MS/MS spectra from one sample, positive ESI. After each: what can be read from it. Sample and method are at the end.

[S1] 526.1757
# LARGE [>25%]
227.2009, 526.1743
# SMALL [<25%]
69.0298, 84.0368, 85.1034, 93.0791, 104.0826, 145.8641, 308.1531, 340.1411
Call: Not annotated. tR 236 s.

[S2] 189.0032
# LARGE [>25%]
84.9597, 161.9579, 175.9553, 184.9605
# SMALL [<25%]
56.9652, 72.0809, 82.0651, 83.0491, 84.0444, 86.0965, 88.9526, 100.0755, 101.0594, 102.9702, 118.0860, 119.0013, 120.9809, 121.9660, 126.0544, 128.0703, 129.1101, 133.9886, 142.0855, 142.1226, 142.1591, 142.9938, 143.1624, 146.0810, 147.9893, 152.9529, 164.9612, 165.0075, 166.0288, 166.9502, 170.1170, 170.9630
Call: Likely inorganic or metal-containing ion. tR 166 s.

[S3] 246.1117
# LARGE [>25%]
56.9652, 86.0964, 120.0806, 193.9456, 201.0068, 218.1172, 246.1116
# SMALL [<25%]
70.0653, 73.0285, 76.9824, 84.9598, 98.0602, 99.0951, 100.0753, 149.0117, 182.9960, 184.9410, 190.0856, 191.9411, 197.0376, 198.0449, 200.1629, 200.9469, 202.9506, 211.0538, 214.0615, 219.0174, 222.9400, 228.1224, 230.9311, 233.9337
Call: Best ion formula, uncertain: C14H16NO3+. tR 264 s.

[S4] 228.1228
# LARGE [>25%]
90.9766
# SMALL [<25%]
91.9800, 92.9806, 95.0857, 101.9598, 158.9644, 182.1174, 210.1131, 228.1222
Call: Best ion formula, uncertain: C11H18NO4+. This ion alone may not settle the call. Much of the strong signal is not assigned to this ion. tR 507 s.

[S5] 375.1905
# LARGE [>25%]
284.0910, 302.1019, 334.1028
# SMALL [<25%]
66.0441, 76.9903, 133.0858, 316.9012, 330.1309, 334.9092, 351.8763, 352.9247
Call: Best ion formula, uncertain: C20H27N2O5+. Much of the strong signal is not assigned to this ion. tR 256 s.

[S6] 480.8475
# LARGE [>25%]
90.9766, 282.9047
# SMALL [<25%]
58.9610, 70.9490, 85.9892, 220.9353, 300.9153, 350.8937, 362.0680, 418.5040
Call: Likely inorganic or metal-containing ion. tR 253 s.

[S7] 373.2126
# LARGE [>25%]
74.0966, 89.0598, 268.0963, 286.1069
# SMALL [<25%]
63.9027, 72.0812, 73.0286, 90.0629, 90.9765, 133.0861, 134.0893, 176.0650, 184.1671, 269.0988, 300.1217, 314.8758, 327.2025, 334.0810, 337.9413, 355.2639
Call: Small ions: 133.0861 C6H13O3+, 89.0598 C4H9O2+, 74.0966 C4H12N+, 73.0286 C3H5O2+. Commonly read as 133.0861 (polyethylene glycol unit), 89.0598 (polyethylene glycol unit), though other structures fit. tR 294 s.

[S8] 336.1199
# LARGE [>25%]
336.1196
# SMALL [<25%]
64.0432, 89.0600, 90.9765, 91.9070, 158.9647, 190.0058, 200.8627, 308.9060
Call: Ion formula C18H19NNaO4+; adduct and structure open. This ion alone may not settle the call. tR 468 s.

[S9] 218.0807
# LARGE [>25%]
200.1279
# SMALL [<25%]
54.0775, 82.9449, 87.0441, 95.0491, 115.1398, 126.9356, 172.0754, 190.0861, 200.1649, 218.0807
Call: Best ion formula, uncertain: C12H12NO3+. This spectrum alone may not be enough to confirm it. tR 453 s.

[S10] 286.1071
# LARGE [>25%]
244.9365, 268.0968 [C16H14NO3+ (loss of H2O)], 286.1064 [C16H16NO4+ (precursor)]
# SMALL [<25%]
57.0703, 64.9545, 67.0545, 84.9595, 89.0597, 133.0863, 230.9265, 232.9300, 234.9505, 235.1884, 240.2328, 240.9111, 245.9354, 262.9458, 267.9497, 269.0993
Call: Tentatively Coumarin 343, O=C(O)c1cc2cc3c4c(c2oc1=O)CCCN4CCC3 or a related isomer (C16H15NO4, [M+H]+). Class: Coumarins and derivatives. tR 320 s.
Possible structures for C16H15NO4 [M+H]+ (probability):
- Coumarin 343, O=C(O)c1cc2cc3c4c(c2oc1=O)CCCN4CCC3, p=35%
- Cc1ccc2c(c1)-c1[nH]c(=O)c(C(=O)O)cc1C(C)CO2, p=9%
- CC1CCc2ccccc2-c2[nH]c(=O)c(C(=O)O)c(O)c21, p=5%
- other, p=51%

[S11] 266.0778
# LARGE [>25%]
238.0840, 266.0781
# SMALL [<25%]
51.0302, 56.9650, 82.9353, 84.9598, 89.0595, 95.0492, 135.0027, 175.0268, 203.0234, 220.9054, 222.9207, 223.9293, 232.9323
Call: Neutral losses: CO to 238.0840. Small ions: 95.0492 C6H7O+, 89.0595 C4H9O2+. tR 247 s.

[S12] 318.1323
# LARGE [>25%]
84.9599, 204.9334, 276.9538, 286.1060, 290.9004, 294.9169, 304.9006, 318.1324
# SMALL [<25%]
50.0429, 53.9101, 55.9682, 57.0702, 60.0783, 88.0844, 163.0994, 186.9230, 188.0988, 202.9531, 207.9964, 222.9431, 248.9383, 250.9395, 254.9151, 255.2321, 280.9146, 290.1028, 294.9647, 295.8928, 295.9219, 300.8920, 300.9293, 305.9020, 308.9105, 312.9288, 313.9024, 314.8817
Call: Neutral losses: CH4O to 286.1060. Small ions: 57.0702 C4H9+. tR 162 s.

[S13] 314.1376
# LARGE [>25%]
268.0963 [C16H14NO3+ (loss of C2H6O)], 286.1063 [C16H16NO4+ (loss of C2H4)]
# SMALL [<25%]
90.9768, 118.0902, 135.0013, 149.0596 [C9H9O2+], 175.2206, 176.0247, 246.8582, 269.0994
Call: Likely Coumarin 314, CCOC(=O)c1cc2cc3c4c(c2oc1=O)CCCN4CCC3 or a close isomer (C18H19NO4, [M+H]+). Class: Coumarins and derivatives. tR 470 s.
Possible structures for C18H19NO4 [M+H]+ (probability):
- Coumarin 314, CCOC(=O)c1cc2cc3c4c(c2oc1=O)CCCN4CCC3, p=47%
- other, p=53%

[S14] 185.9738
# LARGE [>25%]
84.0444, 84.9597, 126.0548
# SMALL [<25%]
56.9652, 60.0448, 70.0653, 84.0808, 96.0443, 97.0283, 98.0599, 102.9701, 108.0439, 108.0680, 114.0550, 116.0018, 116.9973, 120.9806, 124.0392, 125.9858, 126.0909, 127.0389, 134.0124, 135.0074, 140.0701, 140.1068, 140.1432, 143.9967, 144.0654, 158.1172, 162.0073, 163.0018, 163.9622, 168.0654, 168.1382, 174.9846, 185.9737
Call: Not annotated. tR 165 s.

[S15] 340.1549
# LARGE [>25%]
58.0655 [C3H8N+]
# SMALL [<25%]
84.9598, 103.0388, 118.0936, 120.9464, 133.0862, 179.0850 [C14H11+], 201.0692, 204.9333, 217.1902, 222.9441, 229.1028, 232.9278, 248.9608, 258.9409, 276.9543, 290.1558, 293.8891, 294.9649, 295.8941, 302.8934, 304.9000, 312.8767, 316.9262, 322.1403, 323.8851
Call: C20H22NO4+; most likely C20H21NO4 as [M+H]+. No structure assigned. A better scan would help confirm this. tR 202 s.
Possible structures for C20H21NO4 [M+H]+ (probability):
- CN(C)CC(O)COc1ccc2c(=O)cc(-c3ccccc3)oc2c1, p=36%
- other, p=64%

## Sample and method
MS platform: Q Exactive
Study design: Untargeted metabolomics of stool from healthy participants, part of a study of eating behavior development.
Run details: run type: standard; method: C18 RP-UHPLC, Q Exactive, positive mode
Data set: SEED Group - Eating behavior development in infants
Tags: Metabolomics
